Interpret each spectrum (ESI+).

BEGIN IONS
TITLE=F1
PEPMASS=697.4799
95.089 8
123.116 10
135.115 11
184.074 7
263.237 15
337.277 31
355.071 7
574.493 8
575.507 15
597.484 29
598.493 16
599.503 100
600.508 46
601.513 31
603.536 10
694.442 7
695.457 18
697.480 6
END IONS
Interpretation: Tentative composition C39H70O8P+. This scan alone may not settle the call. tR 603 s.

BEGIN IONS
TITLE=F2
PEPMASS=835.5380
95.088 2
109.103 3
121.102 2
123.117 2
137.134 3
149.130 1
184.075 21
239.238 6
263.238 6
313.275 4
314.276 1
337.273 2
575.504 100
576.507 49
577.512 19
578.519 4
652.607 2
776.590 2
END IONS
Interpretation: A weak lead: PI 34:2, C43H79O13P, [M+H]+. (p = 0.56). tR 614 s.
Peak assignments: m/z 184.075 C9H12O4+•; m/z 239.238 C16H31O+; m/z 263.238 C18H31O+; m/z 313.275 C19H37O3+; m/z 575.504 C37H67O4+

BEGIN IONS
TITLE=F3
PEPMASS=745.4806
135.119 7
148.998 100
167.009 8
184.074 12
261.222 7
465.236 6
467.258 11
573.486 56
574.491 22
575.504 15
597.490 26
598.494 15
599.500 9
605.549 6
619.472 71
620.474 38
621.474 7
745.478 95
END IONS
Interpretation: Likely formula C41H71O8P ([M+Na]+, ion C41H71NaO8P+). (p = 0.74). tR 632 s.
Candidates for C41H71O8P [M+Na]+, with the chance of each: CCC=CCC=CCC=CCCCCCCCC(=O)OC(COC(=O)CCCCCCCC=CCC=CCCCCC)COP(=O)(O)OCC (0.47); CCC=CCC=CCC=CCCCCCCCCCC(=O)OC(COC(=O)CCCCCCCC=CCC=CCCC)COP(=O)(O)OCC (0.03); other (0.50)
Peak assignments: m/z 148.998 C2H7NaO4P+; m/z 167.009 C2H9NaO5P+; m/z 184.074 C9H12O4+•; m/z 261.222 C18H29O+; m/z 467.258 C25H40O6P+; m/z 573.486 C35H66NaO4+; m/z 597.490 C39H65O4+; m/z 598.494 C37H67NaO4+•; m/z 745.478 precursor

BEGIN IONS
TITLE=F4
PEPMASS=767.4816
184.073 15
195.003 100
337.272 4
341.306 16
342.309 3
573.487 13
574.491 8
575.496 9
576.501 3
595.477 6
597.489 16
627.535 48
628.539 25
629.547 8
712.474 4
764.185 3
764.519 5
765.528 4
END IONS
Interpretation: Likely formula C40H73O10P ([M+Na]+, ion C40H73NaO10P+). Class: Glycerophospholipids. (p = 0.85). tR 638 s.
Peak assignments: m/z 184.073 C9H12O4+•; m/z 195.003 C3H9NaO6P+; m/z 341.306 C21H41O3+; m/z 573.487 C35H66NaO4+; m/z 627.535 C39H72NaO4+

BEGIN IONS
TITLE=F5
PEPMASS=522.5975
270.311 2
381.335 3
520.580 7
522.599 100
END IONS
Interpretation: Composition C36H76N+; not identified further. This scan alone may not settle the call. tR 640 s.

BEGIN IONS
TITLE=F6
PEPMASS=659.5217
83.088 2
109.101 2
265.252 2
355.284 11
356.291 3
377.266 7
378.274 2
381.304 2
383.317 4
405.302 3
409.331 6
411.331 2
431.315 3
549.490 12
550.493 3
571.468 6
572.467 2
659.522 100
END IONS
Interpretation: Tentative composition C39H72NaO6+. tR 651 s.
Peak assignments: m/z 109.101 C8H13+; m/z 377.266 C21H38NaO4+; m/z 383.317 C23H43O4+; m/z 405.302 C25H41O4+; m/z 431.315 C25H44NaO4+; m/z 549.490 C35H65O4+; m/z 659.522 precursor

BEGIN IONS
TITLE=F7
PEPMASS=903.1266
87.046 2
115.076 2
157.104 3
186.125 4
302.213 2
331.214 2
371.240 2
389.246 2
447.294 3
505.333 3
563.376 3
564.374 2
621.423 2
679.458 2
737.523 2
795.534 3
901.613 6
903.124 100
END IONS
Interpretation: Fragments with one fitting formula: 115.076 C6H11O2+. No confident formula. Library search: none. tR 658 s.

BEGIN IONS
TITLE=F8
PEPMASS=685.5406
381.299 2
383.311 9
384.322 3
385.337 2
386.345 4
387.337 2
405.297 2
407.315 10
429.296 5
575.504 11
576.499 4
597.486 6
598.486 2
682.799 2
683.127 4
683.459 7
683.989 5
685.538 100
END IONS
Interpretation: Tentative composition C41H74NaO6+. This scan alone may not settle the call. tR 664 s.

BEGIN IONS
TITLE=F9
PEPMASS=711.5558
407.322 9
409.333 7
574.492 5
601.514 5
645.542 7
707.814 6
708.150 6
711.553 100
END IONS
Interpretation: Composition C43H76NaO6+; not identified further. This scan alone may not settle the call. tR 669 s.

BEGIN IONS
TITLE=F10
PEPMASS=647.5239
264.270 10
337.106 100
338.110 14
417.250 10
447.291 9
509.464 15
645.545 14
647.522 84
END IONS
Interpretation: Tentative composition C38H72NaO6+. This scan alone may not settle the call. tR 692 s.

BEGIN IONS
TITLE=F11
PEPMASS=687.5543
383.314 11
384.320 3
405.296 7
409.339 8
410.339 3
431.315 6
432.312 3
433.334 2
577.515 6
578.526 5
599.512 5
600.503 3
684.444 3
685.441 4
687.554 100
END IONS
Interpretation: Tentative composition C41H76NaO6+. This scan alone may not settle the call. tR 757 s.

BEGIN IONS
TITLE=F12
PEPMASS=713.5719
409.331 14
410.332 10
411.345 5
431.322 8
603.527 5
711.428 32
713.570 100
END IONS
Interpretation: Tentative composition C43H78NaO6+. This scan alone may not settle the call. tR 761 s.

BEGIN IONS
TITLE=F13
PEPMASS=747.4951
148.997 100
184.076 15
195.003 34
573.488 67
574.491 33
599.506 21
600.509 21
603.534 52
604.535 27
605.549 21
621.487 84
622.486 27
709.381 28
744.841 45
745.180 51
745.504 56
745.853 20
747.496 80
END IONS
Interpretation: Likely formula C41H73O8P ([M+Na]+, ion C41H73NaO8P+). (p = 0.75). tR 787 s.
Candidates for C41H73O8P [M+Na]+, with the chance of each: CCCCCC=CCC=CCC=CCC=CCCCC(=O)OC(COC(=O)CCCCCCCCCCCCCCC)COP(=O)(O)OCC (0.23); CCC=CCC=CCC=CCC=CCCC(=O)OC(COC(=O)CCCCCCCCCCCCCCCCCCC)COP(=O)(O)OCC (0.10); CCCCC=CCCCCCCCC(=O)OCC(COP(=O)(O)OCC)OC(=O)CCCCCCCCC=CCC=CCC=CCCCCC (0.04); CCCCC=CCC=CCCCCCCCC(=O)OCC(COP(=O)(O)OCC)OC(=O)CCCCCCCC=CCC=CCCCCCC (0.04); CCCCCC=CCC=CCCCCCCCC(=O)OCC(COP(=O)(O)OCC)OC(=O)CCCCCCCC=CCC=CCCCCC (0.04); other (0.55)
Peak assignments: m/z 148.997 C2H7NaO4P+; m/z 195.003 C3H9NaO6P+; m/z 747.496 precursor

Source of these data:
Source given for the study: food metagenome
MS platform: maXis
Preparation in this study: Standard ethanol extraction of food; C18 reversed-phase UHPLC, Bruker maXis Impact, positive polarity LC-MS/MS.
Sample: material: food; food item: Potato; extract: ethanol; method: C18 RP-UHPLC, positive polarity, maXis Impact
Title: GFOP - Food - Plate9 complex
Accession: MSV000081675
